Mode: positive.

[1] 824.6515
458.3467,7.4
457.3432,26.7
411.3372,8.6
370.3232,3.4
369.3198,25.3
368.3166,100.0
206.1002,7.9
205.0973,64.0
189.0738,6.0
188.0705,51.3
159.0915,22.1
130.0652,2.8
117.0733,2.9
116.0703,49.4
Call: Tentatively Phe-C16:0, CCCCCCCCCCCCCCCC(=O)NC(Cc1ccccc1)C(=O)O or a related isomer (C25H41NO3, [2M+NH4]+). This ion alone may not settle the call. Observed at 529 s.
Peak formulas, by exact mass: m/z 116.0703 C5H10NO2+ | m/z 159.0915 C10H11N2+ | m/z 188.0705 C11H10NO2+ | m/z 205.0973 C11H13N2O2+ | m/z 368.3166 C22H42NO3+ | m/z 411.3372 C27H43N2O+ | m/z 457.3432 C28H45N2O3+

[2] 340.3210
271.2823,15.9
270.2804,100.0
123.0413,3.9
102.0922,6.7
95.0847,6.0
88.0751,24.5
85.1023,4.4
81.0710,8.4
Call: Ion formula C21H42NO2+; adduct and structure open. Observed at 532 s.

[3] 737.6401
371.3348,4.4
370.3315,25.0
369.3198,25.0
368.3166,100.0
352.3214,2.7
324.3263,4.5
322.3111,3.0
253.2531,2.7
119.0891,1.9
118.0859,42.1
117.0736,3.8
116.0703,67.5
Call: Fragments with one fitting formula: 118.0859 C5H12NO2+, 116.0703 C5H10NO2+. Observed at 533 s.

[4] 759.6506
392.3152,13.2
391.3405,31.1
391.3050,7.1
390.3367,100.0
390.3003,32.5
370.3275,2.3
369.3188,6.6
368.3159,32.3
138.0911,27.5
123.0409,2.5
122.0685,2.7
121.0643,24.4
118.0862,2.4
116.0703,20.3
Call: Fragments with one fitting formula: 138.0911 C8H12NO+, 121.0643 C8H9O+, 116.0703 C5H10NO2+. Observed at 534 s.

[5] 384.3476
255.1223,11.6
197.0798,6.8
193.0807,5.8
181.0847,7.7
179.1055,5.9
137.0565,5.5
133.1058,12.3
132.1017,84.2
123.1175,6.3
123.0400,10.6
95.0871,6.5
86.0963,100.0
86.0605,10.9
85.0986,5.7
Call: Likely formula C23H45NO3 ([M+H]+, ion C23H46NO3+). This scan alone may not settle the call. Observed at 539 s.
Peak formulas, by exact mass: m/z 86.0605 C4H8NO+ | m/z 86.0963 C5H12N+ | m/z 123.1175 C9H15+ | m/z 132.1017 C6H14NO2+ | m/z 179.1055 C11H15O2+

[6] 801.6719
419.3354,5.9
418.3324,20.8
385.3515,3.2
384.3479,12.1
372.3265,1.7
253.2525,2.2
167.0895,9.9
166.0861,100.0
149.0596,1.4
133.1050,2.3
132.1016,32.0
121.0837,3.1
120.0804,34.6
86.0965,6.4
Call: Fragments with one fitting formula: 166.0861 C9H12NO2+, 132.1016 C6H14NO2+, 120.0804 C8H10N+, 86.0965 C5H12N+. Commonly read as 120.0804 (phenylalanine immonium), though other structures fit. Observed at 542 s.

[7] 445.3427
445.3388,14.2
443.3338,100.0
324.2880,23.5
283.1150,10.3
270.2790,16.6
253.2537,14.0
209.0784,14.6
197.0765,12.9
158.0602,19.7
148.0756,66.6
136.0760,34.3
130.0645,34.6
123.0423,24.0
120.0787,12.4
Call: Fragments with one fitting formula: 136.0760 C8H10NO+, 130.0645 C9H8N+. Commonly read as 136.0760 (tyrosine immonium), 130.0645 (indole methylene), though other structures fit. Observed at 547 s.

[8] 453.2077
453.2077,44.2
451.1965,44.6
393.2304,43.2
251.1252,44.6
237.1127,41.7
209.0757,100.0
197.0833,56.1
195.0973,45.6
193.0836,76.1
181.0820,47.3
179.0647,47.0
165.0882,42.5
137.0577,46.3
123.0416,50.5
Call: Ion formula probably C21H34NaO9+. This scan alone may not settle the call. Observed at 626 s.

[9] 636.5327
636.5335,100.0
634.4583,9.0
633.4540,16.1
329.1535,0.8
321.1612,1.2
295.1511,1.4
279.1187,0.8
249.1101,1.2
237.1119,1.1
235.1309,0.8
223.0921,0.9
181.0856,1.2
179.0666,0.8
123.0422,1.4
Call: Ion formula probably C40H71NNaO3+. This ion alone may not settle the call. Observed at 648 s.

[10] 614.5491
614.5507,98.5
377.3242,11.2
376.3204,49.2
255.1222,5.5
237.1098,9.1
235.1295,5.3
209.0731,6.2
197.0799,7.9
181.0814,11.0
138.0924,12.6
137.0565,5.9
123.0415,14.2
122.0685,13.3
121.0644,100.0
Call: Likely formula C40H71NO3 ([M+H]+, ion C40H72NO3+). Observed at 650 s.
Peak formulas, by exact mass: m/z 121.0644 C8H9O+ | m/z 376.3204 C24H42NO2+ | m/z 614.5507 precursor

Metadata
Instrument: maXis
Run details: material: synthetic N-acyl amide mixture from C17:0 fatty acid; method: LC-MS/MS positive mode, maXis Q-ToF; run type: standard
Project: Synthetic mixtures of acyl amides
Tags: acyl amides, lipid
Accession: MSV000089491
